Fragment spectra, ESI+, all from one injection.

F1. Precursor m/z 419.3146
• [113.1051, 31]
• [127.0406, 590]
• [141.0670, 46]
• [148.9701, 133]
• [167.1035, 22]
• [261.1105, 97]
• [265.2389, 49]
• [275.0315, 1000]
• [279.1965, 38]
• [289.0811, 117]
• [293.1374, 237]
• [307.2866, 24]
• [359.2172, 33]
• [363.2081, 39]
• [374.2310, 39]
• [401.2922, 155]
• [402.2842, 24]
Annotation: Ion formula probably C26H43O4+. A better scan would help confirm this. Some main peaks are unassigned, so the spectrum may be mixed. Elutes at 2485 s.

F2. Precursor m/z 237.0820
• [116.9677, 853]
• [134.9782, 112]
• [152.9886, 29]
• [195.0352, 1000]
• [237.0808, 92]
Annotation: Probably not a sample metabolite as such: calcium adduct ion, CaC8H21O3S+. (p = 0.93). Elutes at 2495 s.

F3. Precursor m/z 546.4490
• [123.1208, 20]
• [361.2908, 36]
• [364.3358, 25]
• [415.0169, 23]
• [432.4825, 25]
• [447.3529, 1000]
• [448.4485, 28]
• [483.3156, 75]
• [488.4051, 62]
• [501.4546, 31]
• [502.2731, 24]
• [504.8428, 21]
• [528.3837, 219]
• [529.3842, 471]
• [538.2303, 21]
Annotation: Ion formula probably C34H60NO4+. Elutes at 2498 s.

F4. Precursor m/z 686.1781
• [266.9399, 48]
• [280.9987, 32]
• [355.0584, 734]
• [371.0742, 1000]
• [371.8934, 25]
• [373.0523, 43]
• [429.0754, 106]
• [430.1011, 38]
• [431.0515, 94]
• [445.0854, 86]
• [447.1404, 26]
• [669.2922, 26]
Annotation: Reads as siloxane background ion. A better scan would help confirm this. (p = 0.93). Elutes at 2505 s.

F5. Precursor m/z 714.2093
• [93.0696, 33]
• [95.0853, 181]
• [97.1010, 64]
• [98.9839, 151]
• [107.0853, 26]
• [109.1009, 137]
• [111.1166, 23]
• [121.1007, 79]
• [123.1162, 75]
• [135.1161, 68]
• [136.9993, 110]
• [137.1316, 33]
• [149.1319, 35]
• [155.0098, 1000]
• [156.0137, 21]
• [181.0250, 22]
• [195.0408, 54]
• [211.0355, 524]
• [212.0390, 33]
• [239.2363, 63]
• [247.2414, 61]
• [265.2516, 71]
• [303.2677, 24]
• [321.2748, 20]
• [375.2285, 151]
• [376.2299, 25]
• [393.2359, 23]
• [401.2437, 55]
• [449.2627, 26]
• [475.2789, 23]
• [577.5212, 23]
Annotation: Small ions: 135.1161 C10H15+, 123.1162 C9H15+, 121.1007 C9H13+, 109.1009 C8H13+, 97.1010 C7H13+, 95.0853 C7H11+. Elutes at 2509 s.

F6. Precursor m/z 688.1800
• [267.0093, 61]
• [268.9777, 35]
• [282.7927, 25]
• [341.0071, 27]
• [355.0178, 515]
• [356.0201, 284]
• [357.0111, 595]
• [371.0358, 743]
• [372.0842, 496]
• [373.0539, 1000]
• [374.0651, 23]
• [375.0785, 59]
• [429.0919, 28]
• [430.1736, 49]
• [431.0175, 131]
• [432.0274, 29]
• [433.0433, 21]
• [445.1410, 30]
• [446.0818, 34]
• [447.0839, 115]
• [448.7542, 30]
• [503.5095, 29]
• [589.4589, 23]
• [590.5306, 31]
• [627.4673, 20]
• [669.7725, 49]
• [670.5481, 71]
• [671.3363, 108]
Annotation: Reads as siloxane background ion. A better scan would help confirm this. (p = 0.90). Elutes at 2512 s.

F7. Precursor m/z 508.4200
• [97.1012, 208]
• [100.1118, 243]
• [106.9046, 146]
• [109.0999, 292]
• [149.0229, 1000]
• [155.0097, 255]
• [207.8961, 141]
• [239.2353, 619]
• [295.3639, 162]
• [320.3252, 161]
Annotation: Small ions: 100.1118 C6H14N+, 97.1012 C7H13+. Elutes at 2518 s.

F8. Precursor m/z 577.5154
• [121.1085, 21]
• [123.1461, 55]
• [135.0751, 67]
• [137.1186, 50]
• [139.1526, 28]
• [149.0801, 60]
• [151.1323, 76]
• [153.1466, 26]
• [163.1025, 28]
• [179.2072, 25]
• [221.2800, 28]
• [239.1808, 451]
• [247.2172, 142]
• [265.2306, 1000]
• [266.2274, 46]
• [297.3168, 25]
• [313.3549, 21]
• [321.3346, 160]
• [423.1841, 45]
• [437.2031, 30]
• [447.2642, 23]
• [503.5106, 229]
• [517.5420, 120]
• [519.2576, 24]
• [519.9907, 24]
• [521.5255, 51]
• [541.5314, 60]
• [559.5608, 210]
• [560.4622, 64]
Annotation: The ion is C37H69O4+. A better scan would help confirm this. Elutes at 2520 s.

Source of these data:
Organism or sample type: Mus musculus
Mass spectrometer: LTQ Orbitrap Velos
Preparation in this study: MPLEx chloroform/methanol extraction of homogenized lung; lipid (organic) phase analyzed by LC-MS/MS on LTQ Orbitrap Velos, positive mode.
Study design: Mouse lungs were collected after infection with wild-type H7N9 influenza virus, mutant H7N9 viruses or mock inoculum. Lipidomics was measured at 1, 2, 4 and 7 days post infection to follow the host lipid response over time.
This injection: time: 4 days; method: lipidomics LC-MS/MS positive mode, LTQ Orbitrap Velos; material: lung
Data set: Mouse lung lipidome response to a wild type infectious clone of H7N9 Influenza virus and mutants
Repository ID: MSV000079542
